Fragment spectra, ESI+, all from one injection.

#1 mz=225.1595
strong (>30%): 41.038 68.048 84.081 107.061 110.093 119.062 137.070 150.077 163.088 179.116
Likely formula C12H20N2O2 ([M+H]+, ion C12H21N2O2+). Retention time: 567 s.

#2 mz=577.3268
strong (>30%): 100.111 [C6H14N+] 146.118 [C7H16NO2+] 577.327 [precursor]
medium (5-30%): 58.065 [C3H8N+] 315.162 [C22H21NO+•] 356.165 [C24H22NO2+] 360.158 [C23H22NO3+] 374.176 414.205 [C27H28NO3+ (loss of C7H17NO3)] 432.214
Likely formula C34H44N2O6 ([M+H]+, ion C34H45N2O6+). Class: Naphthopyrans. Retention time: 568 s.
Structure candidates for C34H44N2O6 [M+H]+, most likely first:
- 0.49 14-(N,N-dimethyl-valyloxy)paspalinine, CC(C)C(C(=O)OC1CC2Cc3c([nH]c4ccccc34)C2(C)C2(C)CCC34OC(C(=O)C=C3C12O)C(C)(C)O4)N(C)C
- 0.04 CNC(CC(C)C)C(=O)OC1CC2Cc3c([nH]c4ccccc34)C2(C)C2(C)CCC34OC(C(=O)C=C3C12O)C(C)(C)O4 (in silico)
- 0.47 something else

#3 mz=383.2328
strong (>30%): 227.143 [C16H19O+ (loss of C7H12N2O2)] 366.206 [C23H28NO3+ (loss of NH3)] 383.234 [precursor]
medium (5-30%): 41.038 [C3H5+] 69.069 [C5H9+] 139.085 147.118 [C11H15+] 171.081 [C12H11O+] 242.080 [C14H12NO3+ (loss of C9H19N)] 260.164 [C16H22NO2+ (loss of C7H9NO)]
Best ion formula, uncertain: C23H31N2O3+. Retention time: 571 s.

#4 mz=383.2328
strong (>30%): 70.065 [C4H8N+] 95.085 [C7H11+] 157.065 [C11H9O+] 164.033 173.094 183.075 [C8H11N2O3+] 194.079 244.182 [C17H24O+•] 365.222 [C23H29N2O2+ (loss of H2O)] 366.205 [C23H28NO3+ (loss of NH3)]
Best ion formula, uncertain: C23H31N2O3+. Retention time: 571 s.

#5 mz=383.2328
strong (>30%): 67.053 [C5H7+] 93.070 [C7H9+] 96.044 [C5H6NO+] 105.069 [C8H9+] 119.084
medium (5-30%): 41.039 [C3H5+] 68.049 [C4H6N+] 140.031 156.093 [C12H12+•] 164.035 [C8H6NO3+]
Best ion formula, uncertain: C23H31N2O3+. This scan alone may not settle the call. Retention time: 571 s.

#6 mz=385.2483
strong (>30%): 93.070 [C7H9+] 107.048 [C7H7O+] 107.085 [C8H11+] 135.116 [C10H15+] 166.049 [C8H8NO3+] 183.076 [C8H11N2O3+] 229.159 [C16H21O+ (loss of C7H12N2O2)]
medium (5-30%): 115.086 [C5H11N2O+] 131.049 [C9H7O+] 173.096 [C12H13O+]
Likely formula C23H32N2O3 ([M+H]+, ion C23H33N2O3+). Retention time: 572 s.

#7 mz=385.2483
strong (>30%): 70.065 [C4H8N+] 79.054 [C6H7+] 91.054 [C7H7+] 93.069 [C7H9+] 105.069 [C8H9+] 107.048 [C7H7O+] 107.085 [C8H11+] 123.043 [C7H7O2+] 124.002 166.050 [C8H8NO3+]
Best ion formula, uncertain: C23H33N2O3+. This scan alone may not settle the call. Retention time: 572 s.

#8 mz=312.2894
strong (>30%): 69.069 [C5H9+] 81.070 [C6H9+] 83.085 [C6H11+] 86.059 [C4H8NO+] 95.085 [C7H11+] 97.100 [C7H13+] 264.268 [C18H34N+ (loss of CH4O2)] 294.279 [C19H36NO+ (loss of H2O)]
medium (5-30%): 55.054 [C4H7+] 109.101 [C8H13+]
Tentatively the lipid SPB 19:2;O2 (C19H37NO2, [M+H]+). Retention time: 572 s.

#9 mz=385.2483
strong (>30%): 107.049 [C7H7O+] 107.085 [C8H11+] 115.086 [C5H11N2O+] 135.116 [C10H15+] 166.050 [C8H8NO3+] 173.096 [C12H13O+] 183.076 [C8H11N2O3+] 229.159 [C16H21O+ (loss of C7H12N2O2)]
medium (5-30%): 93.070 [C7H9+] 131.049 [C9H7O+]
Best ion formula, uncertain: C23H33N2O3+. Retention time: 573 s.

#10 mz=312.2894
strong (>30%): 55.054 [C4H7+] 57.070 [C4H9+] 69.069 [C5H9+] 81.070 [C6H9+] 86.060 [C4H8NO+] 95.085 [C7H11+] 97.101 [C7H13+] 264.268 [C18H34N+ (loss of CH4O2)] 294.279 [C19H36NO+ (loss of H2O)]
medium (5-30%): 105.069 [C8H9+]
Tentatively the lipid SPB 19:2;O2 (C19H37NO2, [M+H]+). Retention time: 573 s.

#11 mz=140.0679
strong (>30%): 54.046 65.039 [C5H5+ (loss of H6NNaO2)]
medium (5-30%): 100.133 107.070
Best ion formula, uncertain: C5H11NNaO2+. This scan alone may not settle the call. Retention time: 575 s.

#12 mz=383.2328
strong (>30%): 68.049 [C4H6N+] 96.044 [C5H6NO+] 164.034 [C8H6NO3+]
medium (5-30%): 41.037 91.053 [C7H7+] 105.070 [C8H9+] 107.085 [C8H11+] 145.102 [C11H13+] 169.065 [C12H9O+] 220.090
Best ion formula, uncertain: C23H31N2O3+. This scan alone may not settle the call. Retention time: 575 s.

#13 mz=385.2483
strong (>30%): 107.049 [C7H7O+] 107.085 [C8H11+] 135.117 [C10H15+] 166.050 [C8H8NO3+] 173.096 [C12H13O+] 183.076 [C8H11N2O3+] 229.159 [C16H21O+ (loss of C7H12N2O2)]
medium (5-30%): 93.070 [C7H9+] 115.087 [C5H11N2O+] 165.066 [C8H9N2O2+]
Best ion formula, uncertain: C23H33N2O3+. Retention time: 575 s.

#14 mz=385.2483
strong (>30%): 70.065 [C4H8N+] 77.038 [C6H5+] 79.054 [C6H7+] 91.054 [C7H7+] 93.070 [C7H9+] 105.070 [C8H9+] 107.049 [C7H7O+] 107.085 [C8H11+] 123.044 [C7H7O2+] 166.050 [C8H8NO3+]
Best ion formula, uncertain: C23H33N2O3+. This scan alone may not settle the call. Retention time: 575 s.

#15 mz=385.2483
strong (>30%): 107.049 [C7H7O+] 107.085 [C8H11+] 115.087 [C5H11N2O+] 135.117 [C10H15+] 166.050 [C8H8NO3+] 173.096 [C12H13O+] 183.076 [C8H11N2O3+] 229.159 [C16H21O+ (loss of C7H12N2O2)]
medium (5-30%): 93.070 [C7H9+] 131.049 [C9H7O+]
Likely formula C23H32N2O3 ([M+H]+, ion C23H33N2O3+). Retention time: 576 s.

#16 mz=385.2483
strong (>30%): 107.049 [C7H7O+] 107.086 [C8H11+] 135.117 [C10H15+] 166.050 [C8H8NO3+] 173.096 [C12H13O+] 183.076 [C8H11N2O3+] 229.159 [C16H21O+ (loss of C7H12N2O2)]
medium (5-30%): 93.070 [C7H9+] 115.087 [C5H11N2O+] 131.049 [C9H7O+]
Likely formula C23H32N2O3 ([M+H]+, ion C23H33N2O3+). Retention time: 579 s.

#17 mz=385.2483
strong (>30%): 70.065 [C4H8N+] 77.038 [C6H5+] 79.054 [C6H7+] 91.054 [C7H7+] 93.070 [C7H9+] 105.070 [C8H9+] 107.049 [C7H7O+] 107.086 [C8H11+] 123.044 [C7H7O2+] 166.050 [C8H8NO3+]
Best ion formula, uncertain: C23H33N2O3+. This scan alone may not settle the call. Retention time: 579 s.

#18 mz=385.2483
strong (>30%): 107.048 [C7H7O+] 107.085 [C8H11+] 135.116 [C10H15+] 166.050 [C8H8NO3+] 173.096 [C12H13O+] 183.075 [C8H11N2O3+]
medium (5-30%): 93.069 [C7H9+] 115.086 [C5H11N2O+] 131.049 [C9H7O+] 229.159 [C16H21O+ (loss of C7H12N2O2)]
Best ion formula, uncertain: C23H33N2O3+. Retention time: 581 s.

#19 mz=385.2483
strong (>30%): 70.065 [C4H8N+] 79.054 [C6H7+] 91.054 [C7H7+] 93.069 [C7H9+] 105.069 [C8H9+] 107.048 [C7H7O+] 107.085 [C8H11+] 123.043 [C7H7O2+] 124.002 166.049 [C8H8NO3+]
Best ion formula, uncertain: C23H33N2O3+. This scan alone may not settle the call. Retention time: 581 s.

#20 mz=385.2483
strong (>30%): 107.049 [C7H7O+] 107.086 [C8H11+] 115.087 [C5H11N2O+] 135.117 [C10H15+] 166.050 [C8H8NO3+] 173.096 [C12H13O+] 183.076 [C8H11N2O3+] 229.159 [C16H21O+ (loss of C7H12N2O2)]
medium (5-30%): 93.070 [C7H9+] 131.049 [C9H7O+]
Likely formula C23H32N2O3 ([M+H]+, ion C23H33N2O3+). Retention time: 584 s.

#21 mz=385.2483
strong (>30%): 70.065 [C4H8N+] 77.038 [C6H5+] 79.054 [C6H7+] 91.054 [C7H7+] 93.070 [C7H9+] 105.070 [C8H9+] 107.049 [C7H7O+] 107.086 [C8H11+] 123.044 [C7H7O2+] 124.003
Best ion formula, uncertain: C23H33N2O3+. This scan alone may not settle the call. Retention time: 584 s.

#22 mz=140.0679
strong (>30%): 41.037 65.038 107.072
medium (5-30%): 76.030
Best ion formula, uncertain: C5H11NNaO2+. This scan alone may not settle the call. Some main peaks are unassigned, so the spectrum may be mixed. Retention time: 586 s.

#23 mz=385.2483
strong (>30%): 107.049 [C7H7O+] 107.085 [C8H11+] 115.087 [C5H11N2O+] 135.117 [C10H15+] 166.050 [C8H8NO3+] 173.096 [C12H13O+] 183.076 [C8H11N2O3+] 229.159 [C16H21O+ (loss of C7H12N2O2)]
medium (5-30%): 131.049 [C9H7O+] 187.147 [C14H19+ (loss of C9H14N2O3)]
Best ion formula, uncertain: C23H33N2O3+. Retention time: 587 s.

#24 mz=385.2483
strong (>30%): 70.065 [C4H8N+] 77.039 [C6H5+] 79.054 [C6H7+] 91.054 [C7H7+] 93.070 [C7H9+] 105.070 [C8H9+] 107.048 [C7H7O+] 107.085 [C8H11+] 124.003 166.050 [C8H8NO3+]
Best ion formula, uncertain: C23H33N2O3+. This scan alone may not settle the call. Retention time: 587 s.

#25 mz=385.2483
strong (>30%): 70.065 [C4H8N+] 79.054 [C6H7+] 91.054 [C7H7+] 93.070 [C7H9+] 105.069 [C8H9+] 107.049 [C7H7O+] 107.085 [C8H11+] 123.043 124.003 166.050 [C8H8NO3+]
Best ion formula, uncertain: C23H33N2O3+. This scan alone may not settle the call. Retention time: 588 s.

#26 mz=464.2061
strong (>30%): 464.206 [precursor]
medium (5-30%): 173.060 [C11H9O2+] 176.070 [C10H10NO2+] 228.103 388.151 406.166 [C24H24NO5+ (loss of C3H6O)] 428.188
weak (<5%): 217.085 [C13H13O3+] 423.231 446.193
Best ion formula, uncertain: C27H30NO6+. Retention time: 590 s.
Structure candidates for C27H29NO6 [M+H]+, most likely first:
- 0.15 COCCOC(=O)C1=C(C)NC2=C(C(=O)CC(c3ccccc3OC)C2)C1c1cccc(O)c1
- 0.85 something else

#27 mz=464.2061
strong (>30%): 228.101 [C14H14NO2+] 370.144 [C24H20NO3+ (loss of C3H10O3)] 388.155 [C24H22NO4+ (loss of C3H8O2)] 406.166 464.207 [precursor]
medium (5-30%): 160.132 [C8H18NO2+] 211.076 229.109 [C14H15NO2+•] 370.179 [C25H24NO2+ (loss of C2H6O4)] 428.188
[M+H]+ of C27H29NO6; best candidate, uncertain: COCCOC(=O)C1=C(C)NC2=C(C(=O)CC(c3ccccc3OC)C2)C1c1cccc(O)c1. Retention time: 590 s.
Structure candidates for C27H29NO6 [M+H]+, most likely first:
- 0.69 COCCOC(=O)C1=C(C)NC2=C(C(=O)CC(c3ccccc3OC)C2)C1c1cccc(O)c1
- 0.31 something else

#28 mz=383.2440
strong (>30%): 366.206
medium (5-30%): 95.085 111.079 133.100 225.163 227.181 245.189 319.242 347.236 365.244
By mass alone: 95.085 C7H11+. Retention time: 591 s.

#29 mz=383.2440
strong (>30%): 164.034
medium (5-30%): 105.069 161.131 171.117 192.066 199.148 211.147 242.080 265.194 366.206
By mass alone: 171.117 C13H15+, 105.069 C8H9+. Retention time: 591 s.

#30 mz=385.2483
strong (>30%): 93.070 [C7H9+] 107.049 [C7H7O+] 107.085 [C8H11+] 131.049 [C9H7O+] 135.116 [C10H15+] 166.050 [C8H8NO3+] 173.096 [C12H13O+] 183.076 [C8H11N2O3+] 229.160
medium (5-30%): 115.087 [C5H11N2O+]
Best ion formula, uncertain: C23H33N2O3+. Retention time: 592 s.

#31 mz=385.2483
strong (>30%): 70.065 [C4H8N+] 77.038 [C6H5+] 79.054 [C6H7+] 91.054 [C7H7+] 93.070 [C7H9+] 107.049 [C7H7O+] 107.085 [C8H11+] 123.043 [C7H7O2+] 124.003 166.050 [C8H8NO3+]
Best ion formula, uncertain: C23H33N2O3+. This scan alone may not settle the call. Retention time: 592 s.

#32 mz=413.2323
strong (>30%): 167.070 [C9H11O3+] 225.127 [C16H17O+ (loss of C9H16O4)] 241.158 [C17H21O+ (loss of C8H12O4)] 257.154 [C17H21O2+ (loss of C8H12O3)] 293.190 [C21H25O+ (loss of C4H8O4)] 309.149 377.211 [C25H29O3+ (loss of 2 H2O)] 395.221 [C25H31O4+ (loss of H2O)]
medium (5-30%): 245.154 [C16H21O2+ (loss of C9H12O3)] 353.211 [C23H29O3+ (loss of C2H4O2)]
Likely formula C25H32O5 ([M+H]+, ion C25H33O5+). Retention time: 594 s.

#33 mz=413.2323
strong (>30%): 167.070 [C9H11O3+] 183.117 [C14H15+] 225.127 [C16H17O+ (loss of C9H16O4)] 241.158 [C17H21O+ (loss of C8H12O4)] 249.127 [C18H17O+ (loss of C7H16O4)] 257.153 [C17H21O2+ (loss of C8H12O3)] 309.149 [C20H21O3+ (loss of C5H12O2)]
medium (5-30%): 207.116 [C16H15+] 221.132 [C17H17+ (loss of C8H16O5)] 293.190 [C21H25O+ (loss of C4H8O4)]
Likely formula C25H32O5 ([M+H]+, ion C25H33O5+). Retention time: 594 s.

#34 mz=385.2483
strong (>30%): 93.070 [C7H9+] 107.049 [C7H7O+] 107.085 [C8H11+] 135.116 [C10H15+] 166.050 [C8H8NO3+] 173.096 [C12H13O+] 183.076 [C8H11N2O3+] 229.158 [C16H21O+ (loss of C7H12N2O2)]
medium (5-30%): 70.065 [C4H8N+] 131.049 [C9H7O+]
Best ion formula, uncertain: C23H33N2O3+. Retention time: 594 s.

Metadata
Sample origin: Aspergillus section Flavi
Instrument: Agilent Quadrupole Time-of-Flight LC/MS
Study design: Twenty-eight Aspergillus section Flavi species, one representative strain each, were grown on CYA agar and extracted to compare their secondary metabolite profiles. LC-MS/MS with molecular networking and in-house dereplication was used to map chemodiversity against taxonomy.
Medium: Czapek yeast agar (CYA)
Extract: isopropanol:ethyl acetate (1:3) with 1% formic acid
Material: agar culture plugs
Time: 7 days
Study: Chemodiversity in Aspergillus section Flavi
